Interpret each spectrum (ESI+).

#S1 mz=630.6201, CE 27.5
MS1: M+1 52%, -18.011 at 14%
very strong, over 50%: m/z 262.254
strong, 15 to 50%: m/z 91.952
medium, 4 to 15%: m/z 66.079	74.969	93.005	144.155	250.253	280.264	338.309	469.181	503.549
Tentatively the lipid Cer 42:2;O2 (C42H81NO3, [M+H-H2O]+). This scan alone may not settle the call. (p = 0.60). Observed at 15.8 min.
Fragment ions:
250.253: C17H32N+
262.254: C18H32N+
280.264: C18H34NO+
338.309: C21H40NO2+

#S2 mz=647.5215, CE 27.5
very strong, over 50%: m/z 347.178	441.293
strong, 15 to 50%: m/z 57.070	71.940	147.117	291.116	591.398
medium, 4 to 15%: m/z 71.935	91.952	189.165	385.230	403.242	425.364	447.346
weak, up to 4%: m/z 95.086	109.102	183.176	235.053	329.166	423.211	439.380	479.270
Ion formula C38H72NaO6+; adduct and structure open. Another ion of the same compound would help confirm this. The spectrum may be mixed. Observed at 15.6 min.

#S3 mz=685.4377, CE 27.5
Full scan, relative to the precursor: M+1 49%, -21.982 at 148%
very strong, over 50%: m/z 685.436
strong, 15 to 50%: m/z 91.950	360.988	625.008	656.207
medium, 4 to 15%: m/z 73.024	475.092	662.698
Ion formula C42H63NaO4P+; adduct and structure open. Another ion of the same compound would help confirm this. Some main peaks are unassigned, so the spectrum may be mixed. Observed at 15.7 min.

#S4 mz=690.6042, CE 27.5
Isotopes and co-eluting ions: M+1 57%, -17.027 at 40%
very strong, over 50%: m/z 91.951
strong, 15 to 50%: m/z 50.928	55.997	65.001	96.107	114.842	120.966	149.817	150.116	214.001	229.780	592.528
Reads as inorganic or metal-containing ion. (p = 0.65). Observed at 15.6 min.

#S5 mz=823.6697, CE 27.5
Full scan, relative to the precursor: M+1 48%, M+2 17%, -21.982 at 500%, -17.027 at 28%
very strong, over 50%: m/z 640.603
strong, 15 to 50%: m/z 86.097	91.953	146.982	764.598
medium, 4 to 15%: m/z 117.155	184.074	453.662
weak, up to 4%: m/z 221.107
Ion C46H93N2NaO6P+, likely [M+Na]+ of C46H93N2O6P; structure open. Class: Sphingolipids. This scan alone may not settle the call. (p = 0.85). Observed at 15.8 min.
Fragment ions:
86.097: C5H12N+
146.982: C2H5NaO4P+
764.598: C43H84NNaO6P+

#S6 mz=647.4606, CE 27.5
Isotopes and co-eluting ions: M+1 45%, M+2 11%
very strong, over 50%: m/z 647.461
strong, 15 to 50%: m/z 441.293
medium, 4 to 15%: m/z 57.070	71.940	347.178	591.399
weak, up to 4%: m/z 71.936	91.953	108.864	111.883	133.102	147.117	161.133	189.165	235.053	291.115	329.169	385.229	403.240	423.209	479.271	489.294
Tentatively Irgafos 168, CC(C)(C)c1ccc(OP(Oc2ccc(C(C)(C)C)cc2C(C)(C)C)Oc2ccc(C(C)(C)C)cc2C(C)(C)C)c(C(C)(C)C)c1 (C42H63O3P, [M+H]+). Class: Benzene and substituted derivatives. (p = 0.60). Observed at 15.7 min.
Chance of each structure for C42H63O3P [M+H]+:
Irgafos 168, CC(C)(C)c1ccc(OP(Oc2ccc(C(C)(C)C)cc2C(C)(C)C)Oc2ccc(C(C)(C)C)cc2C(C)(C)C)c(C(C)(C)C)c1: 0.60
tris(3,5-ditert-butylphenyl) phosphite, CC(C)(C)c1cc(OP(Oc2cc(C(C)(C)C)cc(C(C)(C)C)c2)Oc2cc(C(C)(C)C)cc(C(C)(C)C)c2)cc(C(C)(C)C)c1: 0.07
something else: 0.33
Fragment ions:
57.070: C4H9+
147.117: C11H15+
189.165: C14H21+
291.115: C16H20O3P+
347.178: C20H28O3P+
403.240: C24H36O3P+
479.271: C30H40O3P+
591.399: C38H56O3P+
647.461: precursor

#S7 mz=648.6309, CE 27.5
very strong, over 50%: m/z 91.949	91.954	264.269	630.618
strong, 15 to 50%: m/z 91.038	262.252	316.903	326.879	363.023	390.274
Likely the lipid Cer 42:2;O2 (C42H81NO3, [M+H]+). The spectrum may be mixed. Observed at 15.9 min.

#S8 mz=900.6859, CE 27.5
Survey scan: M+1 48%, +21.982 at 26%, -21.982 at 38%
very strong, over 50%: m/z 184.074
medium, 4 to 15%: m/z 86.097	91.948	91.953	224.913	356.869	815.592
Ion C54H95NO7P+, likely [M+H]+ of C54H94NO7P; structure open. (p = 0.73). Observed at 15.7 min.
Fragment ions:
86.097: C5H12N+
184.074: C5H15NO4P+
815.592: C49H84O7P+

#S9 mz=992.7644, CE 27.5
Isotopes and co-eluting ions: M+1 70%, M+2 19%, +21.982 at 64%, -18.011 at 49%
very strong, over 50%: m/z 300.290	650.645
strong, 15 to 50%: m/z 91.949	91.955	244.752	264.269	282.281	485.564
Ion C54H106NO14+, likely [M+H]+ of C54H105NO14; structure open. Class: Sphingolipids. This scan alone may not settle the call. (p = 0.79). Observed at 15.9 min.
Fragment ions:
264.269: C18H34N+
282.281: C18H36NO+
300.290: C18H38NO2+
650.645: C42H84NO3+

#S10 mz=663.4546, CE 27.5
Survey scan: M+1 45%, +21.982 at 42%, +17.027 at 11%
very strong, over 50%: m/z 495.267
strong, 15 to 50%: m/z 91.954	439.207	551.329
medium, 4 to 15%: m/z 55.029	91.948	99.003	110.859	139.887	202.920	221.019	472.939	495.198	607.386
Tentatively Tris(2,4-di-tert-butylphenyl)phosphate, CC(C)(C)c1ccc(OP(=O)(Oc2ccc(C(C)(C)C)cc2C(C)(C)C)Oc2ccc(C(C)(C)C)cc2C(C)(C)C)c(C(C)(C)C)c1 (C42H63O4P, [M+H]+). This scan alone may not settle the call. (p = 0.64). Observed at 15.6 min.
Chance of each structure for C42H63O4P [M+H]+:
Tris(2,4-di-tert-butylphenyl)phosphate, CC(C)(C)c1ccc(OP(=O)(Oc2ccc(C(C)(C)C)cc2C(C)(C)C)Oc2ccc(C(C)(C)C)cc2C(C)(C)C)c(C(C)(C)C)c1: 0.64
tris(3,5-ditert-butylphenyl) phosphate, CC(C)(C)c1cc(OP(=O)(Oc2cc(C(C)(C)C)cc(C(C)(C)C)c2)Oc2cc(C(C)(C)C)cc(C(C)(C)C)c2)cc(C(C)(C)C)c1: 0.06
something else: 0.30
Fragment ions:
439.207: C26H32O4P+
495.267: C30H40O4P+
551.329: C34H48O4P+

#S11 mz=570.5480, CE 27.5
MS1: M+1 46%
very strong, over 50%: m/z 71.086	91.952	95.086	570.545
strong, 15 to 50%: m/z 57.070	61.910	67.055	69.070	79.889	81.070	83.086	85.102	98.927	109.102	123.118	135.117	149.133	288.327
By mass alone: 149.133 C11H17+, 135.117 C10H15+, 123.118 C9H15+, 109.102 C8H13+, 95.086 C7H11+, 85.102 C6H13+, 83.086 C6H11+, 81.070 C6H9+, 71.086 C5H11+, 69.070 C5H9+, 67.055 C5H7+, 57.070 C4H9+. Formula: undetermined. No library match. Observed at 15.6 min.

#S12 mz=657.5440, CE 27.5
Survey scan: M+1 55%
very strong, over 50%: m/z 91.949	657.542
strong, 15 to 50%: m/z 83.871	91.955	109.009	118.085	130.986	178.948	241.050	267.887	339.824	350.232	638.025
Reads as inorganic or metal-containing ion. (p = 0.65). Observed at 15.6 min.

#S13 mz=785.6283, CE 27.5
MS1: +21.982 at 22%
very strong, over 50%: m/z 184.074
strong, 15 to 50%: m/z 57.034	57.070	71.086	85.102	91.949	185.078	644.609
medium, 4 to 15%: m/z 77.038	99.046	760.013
Losses from the precursor: C2H8NO4P to 644.609. By mass alone: 99.046 C5H7O2+, 85.102 C6H13+, 71.086 C5H11+, 57.070 C4H9+, 57.034 C3H5O+. Formula: undetermined. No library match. Observed at 15.8 min.

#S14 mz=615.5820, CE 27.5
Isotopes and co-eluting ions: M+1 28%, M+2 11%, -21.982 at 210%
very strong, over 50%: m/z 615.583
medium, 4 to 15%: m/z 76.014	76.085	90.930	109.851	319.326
Ion formula C38H76N2NaO2+; adduct and structure open. Another ion of the same compound would help confirm this. Observed at 15.9 min.

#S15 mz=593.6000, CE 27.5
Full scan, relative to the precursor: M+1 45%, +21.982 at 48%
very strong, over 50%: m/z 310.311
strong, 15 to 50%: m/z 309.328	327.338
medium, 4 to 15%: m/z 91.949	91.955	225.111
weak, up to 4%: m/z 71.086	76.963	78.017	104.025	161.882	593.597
[M+H]+ of C38H76N2O2; probably CCCCCCCCCCCCCCCCCC(=O)NCCNC(=O)CCCCCCCCCCCCCCCCC or a near isomer. Class: Fatty Acyls. (p = 0.74). Observed at 15.9 min.
Chance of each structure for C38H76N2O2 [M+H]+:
CCCCCCCCCCCCCCCCCC(=O)NCCNC(=O)CCCCCCCCCCCCCCCCC: 0.74
something else: 0.26
Fragment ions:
309.328: C20H41N2+
310.311: C20H40NO+
327.338: C20H43N2O+
593.597: precursor

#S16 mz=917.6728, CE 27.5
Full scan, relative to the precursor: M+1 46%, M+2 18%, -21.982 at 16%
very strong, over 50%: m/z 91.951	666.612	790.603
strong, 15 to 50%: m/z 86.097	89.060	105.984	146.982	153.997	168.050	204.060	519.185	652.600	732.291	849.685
By mass alone: 89.060 C4H9O2+, 86.097 C5H12N+. Often a marker: 89.060 (polyethylene glycol unit), 86.097 (leucine or isoleucine immonium); isomers are possible. Formula: undetermined. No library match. Observed at 15.7 min.

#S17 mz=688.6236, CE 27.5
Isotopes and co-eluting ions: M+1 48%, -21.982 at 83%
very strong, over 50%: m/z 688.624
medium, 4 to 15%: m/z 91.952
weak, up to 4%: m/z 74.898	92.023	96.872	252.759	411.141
Ion formula C42H83NNaO4+; adduct and structure open. Another ion of the same compound would help confirm this. Observed at 15.8 min.

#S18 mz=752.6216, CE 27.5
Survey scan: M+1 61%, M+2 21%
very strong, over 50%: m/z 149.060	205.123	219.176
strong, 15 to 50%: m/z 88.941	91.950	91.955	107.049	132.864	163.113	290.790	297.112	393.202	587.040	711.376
Best ion formula, uncertain: C48H82NO5+. This scan alone may not settle the call. (p = 0.75). Observed at 15.9 min.
Fragment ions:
107.049: C7H7O+
149.060: C9H9O2+
163.113: C11H15O+
205.123: C13H17O2+
219.176: C15H23O+
297.112: C18H17O4+

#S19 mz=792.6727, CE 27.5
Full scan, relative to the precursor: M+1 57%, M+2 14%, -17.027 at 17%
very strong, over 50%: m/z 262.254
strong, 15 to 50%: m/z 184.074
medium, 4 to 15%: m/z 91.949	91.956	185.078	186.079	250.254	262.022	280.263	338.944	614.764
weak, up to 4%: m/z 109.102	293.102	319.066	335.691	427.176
Likely the lipid HexCer 42:2;O2 (C48H91NO8, [M+H-H2O]+). (p = 0.72). Observed at 15.9 min.
Fragment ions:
184.074: C9H12O4+•
250.254: C17H32N+
262.254: C18H32N+
280.263: C18H34NO+

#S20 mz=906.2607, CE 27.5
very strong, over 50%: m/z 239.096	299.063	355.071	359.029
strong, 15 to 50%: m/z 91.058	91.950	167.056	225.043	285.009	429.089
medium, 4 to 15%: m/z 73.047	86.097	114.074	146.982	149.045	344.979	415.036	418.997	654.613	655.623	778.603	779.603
Reads as siloxane background ion. (p = 0.95). Observed at 15.6 min.

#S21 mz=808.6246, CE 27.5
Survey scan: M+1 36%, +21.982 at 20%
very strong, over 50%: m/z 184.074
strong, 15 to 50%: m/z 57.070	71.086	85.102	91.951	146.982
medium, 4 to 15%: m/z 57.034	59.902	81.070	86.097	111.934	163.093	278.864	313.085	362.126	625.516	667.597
By mass alone: 86.097 C5H12N+, 85.102 C6H13+, 71.086 C5H11+, 57.070 C4H9+, 57.034 C3H5O+. Formula: undetermined. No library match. Observed at 15.7 min.

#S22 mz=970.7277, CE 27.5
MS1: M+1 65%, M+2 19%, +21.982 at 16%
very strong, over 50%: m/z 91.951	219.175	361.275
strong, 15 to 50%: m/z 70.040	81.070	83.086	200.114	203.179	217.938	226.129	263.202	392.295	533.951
By mass alone: 83.086 C6H11+, 81.070 C6H9+, 70.040 C2H4N3+. Formula: undetermined. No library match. Observed at 15.6 min.

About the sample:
MS platform: Thermo Q Exactive Orbitrap
Run type: pooled QC
This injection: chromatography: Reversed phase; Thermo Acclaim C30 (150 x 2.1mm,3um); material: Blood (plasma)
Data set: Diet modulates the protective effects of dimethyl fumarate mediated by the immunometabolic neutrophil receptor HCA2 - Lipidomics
